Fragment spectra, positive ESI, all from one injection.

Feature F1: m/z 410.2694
+++ (30-100%): 121.0277 [C7H5O2+]; 410.2701 [precursor]
++ (5-30%): 122.0328; 164.0698 [C9H10NO2+]; 180.0658 [C9H10NO3+]
+ (0-5%): 81.0671; 86.0242; 162.0552 [C9H8NO2+]; 181.0710; 189.0899; 248.1243; 342.2064 [C21H28NO3+]; 343.2216
Interpretation: Tentative composition C26H36NO3+. RT 8.7 min.

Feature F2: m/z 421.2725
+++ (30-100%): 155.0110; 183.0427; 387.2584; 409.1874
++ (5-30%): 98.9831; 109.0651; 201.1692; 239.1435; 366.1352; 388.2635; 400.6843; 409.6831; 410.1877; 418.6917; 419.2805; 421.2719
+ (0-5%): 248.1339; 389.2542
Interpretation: Tentative composition C21H42O6P+. A better scan would help confirm this. RT 8.7 min.

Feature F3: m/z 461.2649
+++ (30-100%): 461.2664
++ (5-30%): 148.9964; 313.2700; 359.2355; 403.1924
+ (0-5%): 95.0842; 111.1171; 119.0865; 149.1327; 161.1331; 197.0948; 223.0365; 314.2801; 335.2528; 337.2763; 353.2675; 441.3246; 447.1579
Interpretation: Small ions: 149.1327 C11H17+, 111.1171 C8H15+. Formula: undetermined. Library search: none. RT 8.8 min.

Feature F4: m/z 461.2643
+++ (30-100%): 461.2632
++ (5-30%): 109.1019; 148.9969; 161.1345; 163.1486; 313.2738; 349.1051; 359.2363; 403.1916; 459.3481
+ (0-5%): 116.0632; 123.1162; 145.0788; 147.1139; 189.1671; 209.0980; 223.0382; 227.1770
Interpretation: Tentative composition C21H43NaO7P+. A better scan would help confirm this. RT 8.8 min.

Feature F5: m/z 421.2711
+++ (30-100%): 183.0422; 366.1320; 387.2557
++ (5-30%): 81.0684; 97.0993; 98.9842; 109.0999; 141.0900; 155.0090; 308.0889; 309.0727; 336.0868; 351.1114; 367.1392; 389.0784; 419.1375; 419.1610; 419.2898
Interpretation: Tentative composition C21H42O6P+. A better scan would help confirm this. RT 8.8 min.

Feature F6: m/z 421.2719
+++ (30-100%): 183.0416 [C5H12O5P+]; 366.1338
++ (5-30%): 98.9843 [H4O4P+]; 141.0918; 155.0094 [C3H8O5P+]; 336.0816; 367.1294; 387.2569; 388.2634; 419.2828
+ (0-5%): 109.0638 [C7H9O+]; 159.0506; 185.0489; 187.0430; 291.0884; 296.0506; 351.1087; 419.1368
Interpretation: Tentative composition C21H42O6P+. A better scan would help confirm this. RT 8.8 min.
Candidates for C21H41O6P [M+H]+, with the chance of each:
CCCCCCCCCCCCCCCC(=O)OC=CCOP(=O)(O)OCC (0.15)
CCCCCCCC=CCCCCCCCCC1OCC(COP(=O)(O)O)O1 (0.09)
CPA(18:0/0:0), CCCCCCCCCCCCCCCCCC(=O)OCC1COP(=O)(O)O1 (0.08)
CCCCCCCCC=CCCCCCCCC1OCC(COP(=O)(O)O)O1 (0.05)
other (0.63)

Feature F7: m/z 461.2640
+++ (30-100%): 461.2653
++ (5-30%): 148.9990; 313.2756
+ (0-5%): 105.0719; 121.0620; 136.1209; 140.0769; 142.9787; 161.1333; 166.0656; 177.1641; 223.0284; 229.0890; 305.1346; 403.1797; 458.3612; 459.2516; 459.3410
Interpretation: Formula: undetermined. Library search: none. RT 8.8 min.

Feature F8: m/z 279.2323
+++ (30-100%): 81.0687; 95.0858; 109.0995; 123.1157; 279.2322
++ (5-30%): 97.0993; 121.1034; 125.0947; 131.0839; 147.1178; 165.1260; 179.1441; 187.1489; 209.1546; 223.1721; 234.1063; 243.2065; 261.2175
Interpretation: The ion is C18H31O2+. A better scan would help confirm this. RT 8.8 min.

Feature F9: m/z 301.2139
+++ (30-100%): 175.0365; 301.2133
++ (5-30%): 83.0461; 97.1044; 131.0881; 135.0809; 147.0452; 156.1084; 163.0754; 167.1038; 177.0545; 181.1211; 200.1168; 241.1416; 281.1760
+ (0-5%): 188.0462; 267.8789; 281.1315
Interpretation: The ion is C18H30NaO2+. This ion alone may not settle the call. RT 8.8 min.

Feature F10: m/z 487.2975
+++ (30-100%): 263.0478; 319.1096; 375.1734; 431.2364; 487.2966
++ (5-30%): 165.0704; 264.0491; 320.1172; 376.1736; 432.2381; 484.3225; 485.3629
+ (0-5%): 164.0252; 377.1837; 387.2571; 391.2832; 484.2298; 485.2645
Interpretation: The ion is C29H44O4P+. A better scan would help confirm this. RT 8.8 min.

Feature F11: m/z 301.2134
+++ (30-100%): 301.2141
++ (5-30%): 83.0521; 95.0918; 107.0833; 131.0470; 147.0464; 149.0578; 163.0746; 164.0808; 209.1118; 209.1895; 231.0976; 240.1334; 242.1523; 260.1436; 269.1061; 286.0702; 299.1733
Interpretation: The ion is C18H30NaO2+. This ion alone may not settle the call. RT 8.9 min.

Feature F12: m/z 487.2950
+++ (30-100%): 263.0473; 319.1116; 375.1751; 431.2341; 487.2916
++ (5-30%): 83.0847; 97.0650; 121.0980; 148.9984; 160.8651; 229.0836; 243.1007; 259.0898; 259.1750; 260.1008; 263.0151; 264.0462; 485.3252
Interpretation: Small ions: 97.0650 C6H9O+, 83.0847 C6H11+. Formula: undetermined. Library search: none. RT 8.9 min.

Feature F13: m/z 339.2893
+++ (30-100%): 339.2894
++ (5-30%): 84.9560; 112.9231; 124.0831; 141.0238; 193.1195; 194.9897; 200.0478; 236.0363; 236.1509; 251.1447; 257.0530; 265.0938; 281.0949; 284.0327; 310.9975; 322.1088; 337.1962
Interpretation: Tentative composition C21H39O3+. A better scan would help confirm this. Much of the strong signal is not assigned to this ion. RT 8.9 min.

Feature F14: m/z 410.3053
+++ (30-100%): 121.0645 [C8H9O+]; 152.1079; 410.3059 [precursor]
++ (5-30%): 91.0533 [C7H7+]; 95.0835; 122.0663; 149.1304; 153.1088; 163.1237; 171.1222; 217.1928; 220.1322 [C13H18NO2+]; 259.2019; 276.1890; 302.2072; 408.1601
+ (0-5%): 330.2356; 340.1294
Interpretation: Tentative composition C27H40NO2+. RT 8.9 min.

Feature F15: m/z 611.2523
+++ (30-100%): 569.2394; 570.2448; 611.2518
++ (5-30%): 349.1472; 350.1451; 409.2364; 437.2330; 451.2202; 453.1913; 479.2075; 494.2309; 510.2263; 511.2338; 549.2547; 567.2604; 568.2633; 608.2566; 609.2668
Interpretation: Mass differences fit C2H2O to 569.2394, CO2 to 567.2604, C5H8O4 to 479.2075. Formula: undetermined. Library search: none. RT 9.0 min.

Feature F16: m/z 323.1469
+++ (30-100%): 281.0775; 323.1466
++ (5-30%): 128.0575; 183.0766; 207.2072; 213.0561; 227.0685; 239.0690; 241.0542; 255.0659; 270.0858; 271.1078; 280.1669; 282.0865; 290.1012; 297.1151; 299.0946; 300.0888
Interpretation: Formula: undetermined. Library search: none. RT 9.0 min.

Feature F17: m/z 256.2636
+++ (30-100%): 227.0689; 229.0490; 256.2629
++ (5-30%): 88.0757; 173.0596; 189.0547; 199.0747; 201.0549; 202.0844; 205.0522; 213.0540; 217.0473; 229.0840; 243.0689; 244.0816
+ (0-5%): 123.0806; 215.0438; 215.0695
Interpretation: Small ions: 88.0757 C4H10NO+. Formula: undetermined. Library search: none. RT 9.1 min.

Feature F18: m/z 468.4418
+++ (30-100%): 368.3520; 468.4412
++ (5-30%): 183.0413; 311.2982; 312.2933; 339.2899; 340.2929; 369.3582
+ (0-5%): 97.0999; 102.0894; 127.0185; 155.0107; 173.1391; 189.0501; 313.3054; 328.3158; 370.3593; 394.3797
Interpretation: Tentative composition C29H58NO3+. RT 9.1 min.

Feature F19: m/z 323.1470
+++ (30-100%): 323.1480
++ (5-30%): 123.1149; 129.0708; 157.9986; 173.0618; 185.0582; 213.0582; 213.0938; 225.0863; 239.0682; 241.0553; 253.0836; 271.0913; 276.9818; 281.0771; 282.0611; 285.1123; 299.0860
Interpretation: Formula: undetermined. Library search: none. RT 9.1 min.

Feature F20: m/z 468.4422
+++ (30-100%): 183.0390; 368.3511 [C23H46NO2+]; 468.4416 [precursor]
++ (5-30%): 135.1162 [C10H15+]; 155.0133; 184.0406; 201.0531; 311.2946 [C20H39O2+]; 312.2936; 328.3288; 339.2883 [C21H39O3+]; 340.2897; 341.2890; 369.3590; 447.2940; 448.2921; 465.3336
+ (0-5%): 451.3177
Interpretation: [M+H]+ of C29H57NO3; a weak lead is CCCCCCCCCCCCCCCCCC(=O)OCCN1C(C)(C)CC(O)CC1(C)C or something close to it. RT 9.1 min.
Candidates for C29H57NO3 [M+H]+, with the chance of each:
CCCCCCCCCCCCCCCCCC(=O)OCCN1C(C)(C)CC(O)CC1(C)C (0.60)
other (0.40)

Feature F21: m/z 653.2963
+++ (30-100%): 607.2517 [C35H35N4O6+]; 608.2610; 611.2788; 651.2770; 653.2980 [precursor]
++ (5-30%): 403.1863 [C21H27N2O6+]; 445.2036 [C31H27NO2+•]; 472.1979 [C28H28N2O5+•]; 479.2142 [C27H31N2O6+]; 509.2166 [C30H29N4O4+]; 575.2616 [C35H35N4O4+]; 579.2642; 580.2751; 583.2953; 591.2644; 592.2679; 593.2613 [C36H37N2O6+]; 612.2903 [C35H40N4O6+•]
Interpretation: Tentative composition C37H41N4O7+. A better scan would help confirm this. RT 9.1 min.

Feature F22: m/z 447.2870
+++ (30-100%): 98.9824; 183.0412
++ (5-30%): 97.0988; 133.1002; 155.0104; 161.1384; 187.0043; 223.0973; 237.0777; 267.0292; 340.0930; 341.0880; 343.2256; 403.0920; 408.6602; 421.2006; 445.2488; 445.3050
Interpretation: A weak lead: LPA 20:1, C23H45O7P, [M+H-H2O]+. RT 9.1 min.

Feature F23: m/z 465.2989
+++ (30-100%): 155.0107 [C3H8O5P+]; 183.0417 [C5H12O5P+]; 339.2888 [C21H39O3+]
++ (5-30%): 83.0886; 98.9853; 123.0395; 127.0189; 135.1184; 177.0881; 201.0545; 311.2915; 340.2916; 341.2951; 368.3520; 427.1957; 447.2839 [C23H44O6P+]; 448.2892; 451.3213
Interpretation: Tentative composition C23H46O7P+. A better scan would help confirm this. RT 9.1 min.
Candidates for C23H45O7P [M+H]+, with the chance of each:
CCCCCCCCC=CCCCCCCCC(=O)OCC(O)COP(=O)(OC)OC (0.22)
CCCCCCCCC=CCCCCCCCC(=O)OCC(O)COP(=O)(O)OCC (0.21)
CCCCCCCCCCCCCCCC=CC(=O)OCC(O)COP(=O)(O)OCC (0.05)
other (0.52)

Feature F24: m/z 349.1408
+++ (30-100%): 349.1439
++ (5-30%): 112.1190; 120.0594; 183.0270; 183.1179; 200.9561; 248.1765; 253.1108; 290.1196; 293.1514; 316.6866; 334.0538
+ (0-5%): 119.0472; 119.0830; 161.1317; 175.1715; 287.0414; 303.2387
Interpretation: Small ions: 161.1317 C12H17+. Formula: undetermined. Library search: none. RT 9.2 min.

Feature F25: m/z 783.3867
+++ (30-100%): 334.1173; 335.1246 [C19H20NaO4+]; 403.1885; 404.1905
++ (5-30%): 336.1272; 405.1938
+ (0-5%): 319.0924; 337.1304
Interpretation: Tentative composition C48H56NaO8+. RT 9.2 min.

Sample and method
Species: Citrus sinensis
Acquired on: maXis 4G
Preparation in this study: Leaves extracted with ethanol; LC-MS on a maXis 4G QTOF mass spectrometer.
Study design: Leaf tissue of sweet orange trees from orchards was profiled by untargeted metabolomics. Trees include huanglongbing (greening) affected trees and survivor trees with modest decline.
Method: maXis 4G LC-MS
Extract: ethanol
Material: leaf
Data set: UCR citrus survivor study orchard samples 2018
